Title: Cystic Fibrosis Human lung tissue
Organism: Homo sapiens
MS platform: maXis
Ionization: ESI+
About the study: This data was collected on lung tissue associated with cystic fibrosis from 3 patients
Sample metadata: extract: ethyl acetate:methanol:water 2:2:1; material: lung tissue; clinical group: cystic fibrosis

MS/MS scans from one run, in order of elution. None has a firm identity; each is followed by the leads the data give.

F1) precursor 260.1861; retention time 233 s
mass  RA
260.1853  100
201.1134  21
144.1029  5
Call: Ion formula C13H26NO4+; adduct and structure open.
Assigned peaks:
  260.1853 = C13H26NO4+ (precursor)
  201.1134 = C10H17O4+ (C3H9N lost)
  144.1029 = C7H14NO2+

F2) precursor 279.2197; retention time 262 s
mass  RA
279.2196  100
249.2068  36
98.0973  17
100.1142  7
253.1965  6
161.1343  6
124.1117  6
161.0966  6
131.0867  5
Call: Fragments with one fitting formula: 98.0973 C6H12N+.

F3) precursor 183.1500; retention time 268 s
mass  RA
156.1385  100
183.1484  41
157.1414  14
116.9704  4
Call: C10H19N2O+; most likely C10H18N2O as [M+H]+. No structure assigned.
Assigned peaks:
  183.1484 = C10H19N2O+ (precursor)
  156.1385 = C9H18NO+ (HCN lost)

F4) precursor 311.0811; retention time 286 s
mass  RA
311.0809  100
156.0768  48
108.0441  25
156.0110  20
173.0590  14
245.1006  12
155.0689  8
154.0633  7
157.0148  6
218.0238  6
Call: Likely Sulfadimethoxine, COc1cc(NS(=O)(=O)c2ccc(N)cc2)nc(OC)n1 (C12H14N4O4S, [M+H]+). Likely class: Benzene and substituted derivatives.
Assigned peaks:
  311.0809 = C12H15N4O4S+ (precursor)
  218.0238 = C6H8N3O4S+ from *S(=O)(=O)Nc1cc(OC)nc(OC)n1
  156.0768 = C6H10N3O2+ from *Nc1cc(OC)nc(OC)n1
  156.0110 = C6H6NO2S+ from *S(=O)(=O)c1ccc(N)cc1
  108.0441 = C6H6NO+
Possible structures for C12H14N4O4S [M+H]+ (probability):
  Sulfadimethoxine, COc1cc(NS(=O)(=O)c2ccc(N)cc2)nc(OC)n1, p=0.78
  sulphamoprine, COc1cc(OC)nc(NS(=O)(=O)c2ccc(N)cc2)n1, p=0.09
  Sulfadoxine, COc1ncnc(NS(=O)(=O)c2ccc(N)cc2)c1OC, p=0.05
  other, p=0.08

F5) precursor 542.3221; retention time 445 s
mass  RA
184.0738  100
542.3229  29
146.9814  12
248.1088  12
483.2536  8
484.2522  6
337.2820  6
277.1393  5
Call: Best ion formula, uncertain: C26H50NNaO7P+. Likely class: Glycerophospholipids.
Assigned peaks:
  542.3229 = C26H50NNaO7P+ (precursor)
  277.1393 = C14H22NaO4+
  146.9814 = C2H5NaO4P+

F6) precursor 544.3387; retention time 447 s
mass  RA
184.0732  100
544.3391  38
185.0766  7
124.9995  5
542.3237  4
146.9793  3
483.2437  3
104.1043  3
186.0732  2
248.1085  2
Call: Tentatively the lipid LPC 20:4 (C28H50NO7P, [M+H]+).

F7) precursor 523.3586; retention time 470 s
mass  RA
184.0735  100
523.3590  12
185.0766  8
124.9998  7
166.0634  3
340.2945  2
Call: Ion formula C26H53NO7P+; adduct and structure open. Likely class: Glycerophospholipids. What was isolated is the M+1 isotope of that ion.

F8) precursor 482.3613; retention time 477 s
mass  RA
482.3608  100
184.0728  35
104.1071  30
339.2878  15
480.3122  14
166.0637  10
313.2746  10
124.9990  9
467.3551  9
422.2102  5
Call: Probably LPC O-16:0, C24H52NO6P, as [M+H]+. This scan alone may not settle the call.
Assigned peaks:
  482.3608 = C24H53NO6P+ (precursor)
  339.2878 = C21H39O3+
  313.2746 = C19H37O3+
  166.0637 = C5H13NO3P+
  104.1071 = C5H14NO+
